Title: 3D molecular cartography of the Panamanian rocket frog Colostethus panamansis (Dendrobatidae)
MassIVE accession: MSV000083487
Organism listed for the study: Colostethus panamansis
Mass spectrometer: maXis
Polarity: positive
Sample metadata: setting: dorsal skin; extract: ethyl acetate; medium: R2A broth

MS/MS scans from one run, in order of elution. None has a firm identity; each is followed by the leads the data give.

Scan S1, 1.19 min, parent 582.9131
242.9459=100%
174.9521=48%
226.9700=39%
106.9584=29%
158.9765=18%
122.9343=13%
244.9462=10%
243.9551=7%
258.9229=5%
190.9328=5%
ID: Reads as inorganic or metal-containing ion.

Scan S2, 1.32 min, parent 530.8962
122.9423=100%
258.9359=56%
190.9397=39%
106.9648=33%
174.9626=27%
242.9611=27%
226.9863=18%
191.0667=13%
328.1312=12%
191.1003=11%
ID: Reads as inorganic or metal-containing ion. A better scan would help confirm this.

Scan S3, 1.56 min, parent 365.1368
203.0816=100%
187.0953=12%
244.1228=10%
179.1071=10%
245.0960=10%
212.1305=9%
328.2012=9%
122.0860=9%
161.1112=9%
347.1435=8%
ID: Tentatively Di(propylene glycol) dibenzoate, CC(COCC(C)OC(=O)c1ccccc1)OC(=O)c1ccccc1 or a related isomer (C20H22O5, [M+Na]+). This ion alone may not settle the call.
Peak formulas, by exact mass: 179.1071 = C11H15O2+

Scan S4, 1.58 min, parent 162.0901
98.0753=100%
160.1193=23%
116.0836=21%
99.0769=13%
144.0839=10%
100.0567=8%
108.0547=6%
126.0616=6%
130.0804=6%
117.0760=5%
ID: Mass differences fit CH2O2 to 116.0836, CH2O2 + H2O to 98.0753.

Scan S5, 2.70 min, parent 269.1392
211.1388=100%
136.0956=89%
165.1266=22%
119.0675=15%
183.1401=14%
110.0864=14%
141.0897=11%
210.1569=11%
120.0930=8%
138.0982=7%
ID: Mass differences fit C3H2O3 to 183.1401. Small ions: 136.0956 C5H14NO3+.

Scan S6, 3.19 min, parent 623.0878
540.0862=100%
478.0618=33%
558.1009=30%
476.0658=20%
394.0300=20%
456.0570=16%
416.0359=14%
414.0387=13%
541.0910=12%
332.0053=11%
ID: Candidate ion formulas, none certain: C18H29N2O18P2+ 0.09.

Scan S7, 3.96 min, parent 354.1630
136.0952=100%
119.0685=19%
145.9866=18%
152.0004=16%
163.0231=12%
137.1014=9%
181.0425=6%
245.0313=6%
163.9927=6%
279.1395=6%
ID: Small ions: 136.0952 C5H14NO3+, 119.0685 C5H11O3+.

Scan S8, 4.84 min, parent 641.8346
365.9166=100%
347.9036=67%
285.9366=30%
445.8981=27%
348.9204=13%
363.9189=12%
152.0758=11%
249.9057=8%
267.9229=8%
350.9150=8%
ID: Reads as inorganic or metal-containing ion.

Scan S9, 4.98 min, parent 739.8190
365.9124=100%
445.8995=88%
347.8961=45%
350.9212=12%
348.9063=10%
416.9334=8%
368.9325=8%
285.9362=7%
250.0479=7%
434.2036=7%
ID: Candidate ion formulas, none certain: C18H9BrCl2NO22+ 0.14.

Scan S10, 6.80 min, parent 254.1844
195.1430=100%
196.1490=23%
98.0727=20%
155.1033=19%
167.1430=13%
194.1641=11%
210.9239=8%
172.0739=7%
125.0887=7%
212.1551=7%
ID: Mass differences fit C2H4O2 to 194.1641.

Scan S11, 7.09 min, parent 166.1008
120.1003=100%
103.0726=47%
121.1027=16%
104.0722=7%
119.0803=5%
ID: No confident match or formula.

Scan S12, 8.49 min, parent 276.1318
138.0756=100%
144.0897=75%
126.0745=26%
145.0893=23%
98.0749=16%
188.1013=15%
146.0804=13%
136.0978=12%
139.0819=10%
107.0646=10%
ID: Mass differences fit C5H8O4 to 144.0897. Small ions: 146.0804 C6H12NO3+.

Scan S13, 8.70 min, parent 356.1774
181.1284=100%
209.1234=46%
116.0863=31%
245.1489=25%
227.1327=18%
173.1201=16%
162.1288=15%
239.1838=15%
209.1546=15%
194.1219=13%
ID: Mass differences fit C5H7NO3 to 227.1327, C6H10O5 to 194.1219.

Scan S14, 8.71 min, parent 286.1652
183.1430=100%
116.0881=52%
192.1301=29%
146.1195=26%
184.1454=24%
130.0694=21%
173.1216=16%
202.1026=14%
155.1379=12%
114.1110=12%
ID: Not annotated.

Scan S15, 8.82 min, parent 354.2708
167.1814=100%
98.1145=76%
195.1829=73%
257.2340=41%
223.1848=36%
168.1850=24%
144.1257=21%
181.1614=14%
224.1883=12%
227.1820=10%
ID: Small ions: 167.1814 C12H23+.

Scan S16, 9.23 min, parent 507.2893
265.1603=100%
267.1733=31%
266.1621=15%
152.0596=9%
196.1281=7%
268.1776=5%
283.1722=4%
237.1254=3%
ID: Candidate ion formulas, none certain: C27H43N2O5S+ 0.09.

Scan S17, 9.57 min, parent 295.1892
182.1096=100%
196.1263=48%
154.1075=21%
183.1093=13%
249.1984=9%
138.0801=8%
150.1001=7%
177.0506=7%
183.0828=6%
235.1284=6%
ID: Candidate ion formulas, none certain: C17H27O4+ 0.14.

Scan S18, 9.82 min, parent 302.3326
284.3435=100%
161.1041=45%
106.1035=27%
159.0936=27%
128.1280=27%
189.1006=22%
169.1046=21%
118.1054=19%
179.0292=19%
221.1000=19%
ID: Unassigned.

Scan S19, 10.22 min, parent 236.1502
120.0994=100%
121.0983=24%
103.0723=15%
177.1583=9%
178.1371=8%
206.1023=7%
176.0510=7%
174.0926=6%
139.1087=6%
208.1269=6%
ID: No confident match or formula.

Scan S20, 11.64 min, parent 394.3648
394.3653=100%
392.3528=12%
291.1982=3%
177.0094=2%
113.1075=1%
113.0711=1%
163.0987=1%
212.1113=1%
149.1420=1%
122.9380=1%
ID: Small ions: 113.1075 C6H13N2+.

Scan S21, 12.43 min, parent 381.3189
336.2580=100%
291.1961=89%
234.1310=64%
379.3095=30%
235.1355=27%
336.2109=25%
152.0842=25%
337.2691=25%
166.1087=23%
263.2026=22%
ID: Mass differences fit C2H7N to 336.2580.

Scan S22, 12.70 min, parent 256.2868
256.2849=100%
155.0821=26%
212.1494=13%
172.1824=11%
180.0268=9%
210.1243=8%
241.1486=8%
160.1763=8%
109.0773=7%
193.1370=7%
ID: Unknown.

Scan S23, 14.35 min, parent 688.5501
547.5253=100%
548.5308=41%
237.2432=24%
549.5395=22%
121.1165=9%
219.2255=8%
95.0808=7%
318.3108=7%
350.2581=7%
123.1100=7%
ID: Mass differences fit C2H8NO4P to 547.5253.

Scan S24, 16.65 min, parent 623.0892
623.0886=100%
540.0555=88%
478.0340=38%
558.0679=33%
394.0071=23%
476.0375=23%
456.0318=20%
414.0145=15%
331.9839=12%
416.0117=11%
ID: Candidate ion formulas, none certain: C18H29N2O18P2+ 0.14.

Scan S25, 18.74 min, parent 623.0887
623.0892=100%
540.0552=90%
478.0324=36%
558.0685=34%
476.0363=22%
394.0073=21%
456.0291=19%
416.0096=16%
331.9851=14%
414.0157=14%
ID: Candidate ion formulas, none certain: C18H29N2O18P2+ 0.19.

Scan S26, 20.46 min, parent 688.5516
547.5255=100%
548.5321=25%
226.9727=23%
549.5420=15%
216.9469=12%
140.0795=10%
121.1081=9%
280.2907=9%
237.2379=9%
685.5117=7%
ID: Reads as inorganic or metal-containing ion. A better scan would help confirm this.
